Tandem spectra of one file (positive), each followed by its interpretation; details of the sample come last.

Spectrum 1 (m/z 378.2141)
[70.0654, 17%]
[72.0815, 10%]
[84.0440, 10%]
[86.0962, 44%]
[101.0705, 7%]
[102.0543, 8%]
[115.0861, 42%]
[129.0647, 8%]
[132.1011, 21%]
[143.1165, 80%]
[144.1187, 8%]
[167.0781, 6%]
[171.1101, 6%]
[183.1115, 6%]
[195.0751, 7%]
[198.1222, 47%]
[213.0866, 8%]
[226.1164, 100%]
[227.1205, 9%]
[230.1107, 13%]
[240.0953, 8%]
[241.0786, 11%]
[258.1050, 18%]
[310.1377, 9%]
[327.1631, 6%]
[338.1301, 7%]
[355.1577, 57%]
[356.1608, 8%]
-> Low-mass fragments fit 115.0861 C5H11N2O+, 86.0962 C5H12N+, 84.0440 C4H6NO+, 72.0815 C4H10N+, 70.0654 C4H8N+. Commonly read as 86.0962 (leucine or isoleucine immonium), 70.0654 (proline immonium), though other structures fit. It comes off at 241 s.

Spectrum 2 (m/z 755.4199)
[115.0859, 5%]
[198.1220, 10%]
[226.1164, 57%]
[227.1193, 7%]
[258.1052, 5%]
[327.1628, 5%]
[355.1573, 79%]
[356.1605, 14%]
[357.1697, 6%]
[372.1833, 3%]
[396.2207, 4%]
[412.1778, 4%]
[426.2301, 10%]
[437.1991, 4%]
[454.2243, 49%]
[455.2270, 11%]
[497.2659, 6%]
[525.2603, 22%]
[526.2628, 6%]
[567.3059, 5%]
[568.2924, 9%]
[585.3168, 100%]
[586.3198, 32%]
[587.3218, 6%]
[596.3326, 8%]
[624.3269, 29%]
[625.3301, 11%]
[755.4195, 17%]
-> Ion formula probably C39H63O14+. This scan alone may not settle the call. It comes off at 241 s.

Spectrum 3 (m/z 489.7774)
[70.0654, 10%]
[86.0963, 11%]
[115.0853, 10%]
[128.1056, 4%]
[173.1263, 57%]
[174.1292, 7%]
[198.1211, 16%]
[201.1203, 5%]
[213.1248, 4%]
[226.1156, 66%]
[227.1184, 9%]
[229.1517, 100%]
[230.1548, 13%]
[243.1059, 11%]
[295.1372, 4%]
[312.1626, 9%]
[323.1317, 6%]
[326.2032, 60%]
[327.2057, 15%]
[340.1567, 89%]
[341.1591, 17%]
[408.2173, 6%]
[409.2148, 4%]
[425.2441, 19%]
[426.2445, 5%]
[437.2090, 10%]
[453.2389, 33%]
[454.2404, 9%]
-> Low-mass fragments fit 86.0963 C5H12N+, 70.0654 C4H8N+. It comes off at 252 s.

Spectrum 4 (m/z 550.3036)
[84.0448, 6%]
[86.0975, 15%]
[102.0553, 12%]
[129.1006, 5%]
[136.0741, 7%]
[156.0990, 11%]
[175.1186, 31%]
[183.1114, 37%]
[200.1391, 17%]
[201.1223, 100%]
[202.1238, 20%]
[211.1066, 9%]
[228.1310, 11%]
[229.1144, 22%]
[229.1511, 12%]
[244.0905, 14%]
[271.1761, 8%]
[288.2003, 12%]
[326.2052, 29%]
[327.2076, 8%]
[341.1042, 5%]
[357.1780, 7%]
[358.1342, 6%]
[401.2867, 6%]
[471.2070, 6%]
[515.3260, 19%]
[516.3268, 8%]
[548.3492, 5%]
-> Low-mass fragments fit 102.0553 C4H8NO2+, 84.0448 C4H6NO+. It comes off at 230 s.

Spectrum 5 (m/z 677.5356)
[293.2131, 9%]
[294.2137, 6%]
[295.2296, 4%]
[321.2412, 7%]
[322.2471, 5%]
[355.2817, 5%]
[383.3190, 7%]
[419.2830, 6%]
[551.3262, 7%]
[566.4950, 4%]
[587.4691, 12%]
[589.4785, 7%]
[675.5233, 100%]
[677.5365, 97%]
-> Composition C39H74NaO7+; not identified further. This scan alone may not settle the call. It comes off at 706 s.

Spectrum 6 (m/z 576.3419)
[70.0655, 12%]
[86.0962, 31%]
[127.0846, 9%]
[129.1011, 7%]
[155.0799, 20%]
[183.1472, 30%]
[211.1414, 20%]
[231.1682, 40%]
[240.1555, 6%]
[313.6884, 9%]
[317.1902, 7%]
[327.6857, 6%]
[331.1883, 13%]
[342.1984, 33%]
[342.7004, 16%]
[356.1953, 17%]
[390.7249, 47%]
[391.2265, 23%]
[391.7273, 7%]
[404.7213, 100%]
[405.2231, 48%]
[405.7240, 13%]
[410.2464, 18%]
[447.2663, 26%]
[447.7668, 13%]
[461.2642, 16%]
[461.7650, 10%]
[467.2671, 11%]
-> Low-mass fragments fit 86.0962 C5H12N+, 70.0655 C4H8N+. Commonly read as 86.0962 (leucine or isoleucine immonium), though other structures fit. It comes off at 273 s.

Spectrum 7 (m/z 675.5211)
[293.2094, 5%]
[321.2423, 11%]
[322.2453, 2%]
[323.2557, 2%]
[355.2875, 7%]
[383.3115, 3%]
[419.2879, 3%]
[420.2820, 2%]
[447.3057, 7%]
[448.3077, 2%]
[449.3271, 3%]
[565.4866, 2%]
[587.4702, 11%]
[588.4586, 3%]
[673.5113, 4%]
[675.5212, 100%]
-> Peaks explained: 587.4702 C37H63O5+, 449.3271 C27H45O5+, 447.3057 C25H44NaO5+, 321.2423 C20H33O3+. Ion formula probably C39H72NaO7+. It comes off at 697 s.

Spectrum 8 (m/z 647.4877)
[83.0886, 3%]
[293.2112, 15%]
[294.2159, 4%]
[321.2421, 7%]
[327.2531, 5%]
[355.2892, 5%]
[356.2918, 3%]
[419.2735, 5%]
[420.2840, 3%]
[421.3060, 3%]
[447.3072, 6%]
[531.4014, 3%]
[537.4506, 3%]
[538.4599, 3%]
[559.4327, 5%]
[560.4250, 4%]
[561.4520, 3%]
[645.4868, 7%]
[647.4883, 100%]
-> Ion formula probably C37H68NaO7+. This scan alone may not settle the call. It comes off at 669 s.

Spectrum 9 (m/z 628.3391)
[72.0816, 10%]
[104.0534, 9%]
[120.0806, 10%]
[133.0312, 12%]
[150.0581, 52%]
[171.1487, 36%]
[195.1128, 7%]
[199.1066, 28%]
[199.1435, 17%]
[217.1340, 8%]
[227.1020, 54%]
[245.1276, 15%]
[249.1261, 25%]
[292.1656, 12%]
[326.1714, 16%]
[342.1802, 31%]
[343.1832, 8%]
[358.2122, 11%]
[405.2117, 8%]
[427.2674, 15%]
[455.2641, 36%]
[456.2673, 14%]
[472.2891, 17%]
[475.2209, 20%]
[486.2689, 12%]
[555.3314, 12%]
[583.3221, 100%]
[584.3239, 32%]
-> Low-mass fragments fit 120.0806 C8H10N+, 72.0816 C4H10N+. It comes off at 282 s.

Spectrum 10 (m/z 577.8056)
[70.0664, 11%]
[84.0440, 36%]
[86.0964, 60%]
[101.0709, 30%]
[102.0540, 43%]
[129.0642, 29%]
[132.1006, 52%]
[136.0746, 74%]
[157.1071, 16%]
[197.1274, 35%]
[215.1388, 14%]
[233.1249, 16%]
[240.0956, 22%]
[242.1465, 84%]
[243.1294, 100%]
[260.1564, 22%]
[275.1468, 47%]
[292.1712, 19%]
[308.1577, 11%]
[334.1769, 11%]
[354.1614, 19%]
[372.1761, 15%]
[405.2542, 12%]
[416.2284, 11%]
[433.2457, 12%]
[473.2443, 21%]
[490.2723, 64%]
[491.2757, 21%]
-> Low-mass fragments fit 102.0540 C4H8NO2+, 101.0709 C4H9N2O+, 86.0964 C5H12N+, 84.0440 C4H6NO+. Commonly read as 86.0964 (leucine or isoleucine immonium), 84.0440 (glutamate or glutamine fragment), though other structures fit. It comes off at 250 s.

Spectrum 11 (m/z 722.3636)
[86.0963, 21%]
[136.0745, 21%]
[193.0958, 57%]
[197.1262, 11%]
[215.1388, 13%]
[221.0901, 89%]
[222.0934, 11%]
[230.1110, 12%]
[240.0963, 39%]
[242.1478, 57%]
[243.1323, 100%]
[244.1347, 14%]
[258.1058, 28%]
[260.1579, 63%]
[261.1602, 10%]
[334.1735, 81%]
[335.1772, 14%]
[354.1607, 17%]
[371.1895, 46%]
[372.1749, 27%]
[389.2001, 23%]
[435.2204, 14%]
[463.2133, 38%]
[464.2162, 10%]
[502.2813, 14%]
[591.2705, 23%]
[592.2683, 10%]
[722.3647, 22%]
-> Low-mass fragments fit 86.0963 C5H12N+. Commonly read as 86.0963 (leucine or isoleucine immonium), though other structures fit. It comes off at 236 s.

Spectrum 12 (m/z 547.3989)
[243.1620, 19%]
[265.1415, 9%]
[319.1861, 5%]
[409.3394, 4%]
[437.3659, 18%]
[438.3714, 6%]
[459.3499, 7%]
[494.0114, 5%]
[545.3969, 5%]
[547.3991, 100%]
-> Composition C31H56NaO6+; not identified further. Another ion of the same compound would help confirm this. It comes off at 655 s.

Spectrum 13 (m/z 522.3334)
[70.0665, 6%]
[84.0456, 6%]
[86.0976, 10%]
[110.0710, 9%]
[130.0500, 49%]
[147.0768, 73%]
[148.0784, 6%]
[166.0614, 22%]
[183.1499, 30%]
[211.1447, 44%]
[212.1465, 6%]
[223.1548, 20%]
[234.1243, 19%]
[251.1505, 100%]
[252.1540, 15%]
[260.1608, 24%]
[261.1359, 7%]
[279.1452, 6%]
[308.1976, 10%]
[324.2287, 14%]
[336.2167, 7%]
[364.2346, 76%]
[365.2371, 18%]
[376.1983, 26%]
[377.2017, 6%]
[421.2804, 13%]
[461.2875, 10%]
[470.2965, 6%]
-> Low-mass fragments fit 130.0500 C5H8NO3+, 110.0710 C5H8N3+. It comes off at 283 s.

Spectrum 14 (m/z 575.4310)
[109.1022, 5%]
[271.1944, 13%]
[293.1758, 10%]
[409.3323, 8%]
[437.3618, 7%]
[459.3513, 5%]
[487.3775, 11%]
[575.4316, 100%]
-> Fragment formulas: 409.3323 C25H45O4+, 293.1758 C17H25O4+, 109.1022 C8H13+. Composition C33H60NaO6+; not identified further. Likely class: Glycerolipids. It comes off at 679 s.

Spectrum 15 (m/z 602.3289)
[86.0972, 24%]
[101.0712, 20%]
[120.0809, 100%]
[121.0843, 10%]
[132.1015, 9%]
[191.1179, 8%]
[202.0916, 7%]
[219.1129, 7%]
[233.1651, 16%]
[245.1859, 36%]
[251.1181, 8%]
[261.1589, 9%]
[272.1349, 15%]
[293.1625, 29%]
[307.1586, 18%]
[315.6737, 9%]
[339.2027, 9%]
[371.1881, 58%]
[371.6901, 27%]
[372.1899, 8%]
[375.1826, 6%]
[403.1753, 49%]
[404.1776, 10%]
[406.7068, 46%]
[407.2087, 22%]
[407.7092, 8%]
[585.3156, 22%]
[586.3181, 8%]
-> Low-mass fragments fit 120.0809 C8H10N+, 101.0712 C4H9N2O+, 86.0972 C5H12N+. Commonly read as 120.0809 (phenylalanine immonium), 86.0972 (leucine or isoleucine immonium), though other structures fit. It comes off at 281 s.

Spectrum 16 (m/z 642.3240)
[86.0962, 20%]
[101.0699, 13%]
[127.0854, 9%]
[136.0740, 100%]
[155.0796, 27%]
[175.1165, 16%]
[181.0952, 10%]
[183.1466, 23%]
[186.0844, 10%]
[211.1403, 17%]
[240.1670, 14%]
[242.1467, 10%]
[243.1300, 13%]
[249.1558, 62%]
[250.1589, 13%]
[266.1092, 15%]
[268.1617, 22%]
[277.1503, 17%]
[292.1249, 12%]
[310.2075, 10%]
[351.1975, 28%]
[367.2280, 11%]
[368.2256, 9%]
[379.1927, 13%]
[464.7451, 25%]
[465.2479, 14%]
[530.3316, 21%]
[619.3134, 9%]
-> Low-mass fragments fit 101.0699 C4H9N2O+, 86.0962 C5H12N+. Commonly read as 86.0962 (leucine or isoleucine immonium), though other structures fit. It comes off at 255 s.

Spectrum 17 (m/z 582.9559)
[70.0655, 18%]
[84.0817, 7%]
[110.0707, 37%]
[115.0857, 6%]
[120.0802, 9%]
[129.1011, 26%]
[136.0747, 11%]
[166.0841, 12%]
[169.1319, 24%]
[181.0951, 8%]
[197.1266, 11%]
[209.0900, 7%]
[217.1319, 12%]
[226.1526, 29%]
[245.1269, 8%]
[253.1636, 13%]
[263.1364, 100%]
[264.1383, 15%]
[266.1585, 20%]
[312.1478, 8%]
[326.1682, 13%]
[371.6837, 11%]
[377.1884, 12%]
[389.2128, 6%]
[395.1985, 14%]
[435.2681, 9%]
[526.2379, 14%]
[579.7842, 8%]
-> Low-mass fragments fit 120.0802 C8H10N+, 115.0857 C5H11N2O+, 110.0707 C5H8N3+, 84.0817 C5H10N+, 70.0655 C4H8N+. Commonly read as 110.0707 (histidine immonium), 70.0655 (proline immonium), though other structures fit. It comes off at 244 s.

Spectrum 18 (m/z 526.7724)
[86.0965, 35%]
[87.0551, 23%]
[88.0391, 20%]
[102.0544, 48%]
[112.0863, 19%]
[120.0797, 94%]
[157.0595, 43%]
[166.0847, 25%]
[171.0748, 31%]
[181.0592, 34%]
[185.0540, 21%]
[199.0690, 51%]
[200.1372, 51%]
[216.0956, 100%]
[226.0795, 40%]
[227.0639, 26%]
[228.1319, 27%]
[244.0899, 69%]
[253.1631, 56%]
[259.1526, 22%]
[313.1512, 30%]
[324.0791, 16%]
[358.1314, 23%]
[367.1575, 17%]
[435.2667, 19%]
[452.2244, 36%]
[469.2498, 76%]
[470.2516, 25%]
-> Low-mass fragments fit 112.0863 C5H10N3+, 102.0544 C4H8NO2+, 88.0391 C3H6NO2+, 87.0551 C3H7N2O+, 86.0965 C5H12N+. Commonly read as 86.0965 (leucine or isoleucine immonium), though other structures fit. It comes off at 273 s.

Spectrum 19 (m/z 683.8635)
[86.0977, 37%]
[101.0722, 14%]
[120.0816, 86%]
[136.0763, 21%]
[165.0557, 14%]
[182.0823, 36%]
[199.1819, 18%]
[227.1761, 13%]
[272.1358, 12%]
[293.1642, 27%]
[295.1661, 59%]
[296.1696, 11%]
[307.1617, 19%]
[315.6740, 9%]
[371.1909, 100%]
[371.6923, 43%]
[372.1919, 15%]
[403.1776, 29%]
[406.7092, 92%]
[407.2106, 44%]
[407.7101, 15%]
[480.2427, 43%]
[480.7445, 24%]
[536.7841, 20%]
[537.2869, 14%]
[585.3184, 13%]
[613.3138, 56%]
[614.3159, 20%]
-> Low-mass fragments fit 136.0763 C8H10NO+, 120.0816 C8H10N+. Commonly read as 136.0763 (tyrosine immonium), 120.0816 (phenylalanine immonium), though other structures fit. It comes off at 285 s.

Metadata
Source given for the study: food metagenome
Instrument: maXis
Material: Cheese_cow_semi_hard_or_soft
Setting: solid material, frozen
Method: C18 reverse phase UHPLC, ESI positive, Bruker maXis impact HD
Extract: ethanol-water (19:1)
Project: GFOP - Food - Beverage - Data set 1
Keywords: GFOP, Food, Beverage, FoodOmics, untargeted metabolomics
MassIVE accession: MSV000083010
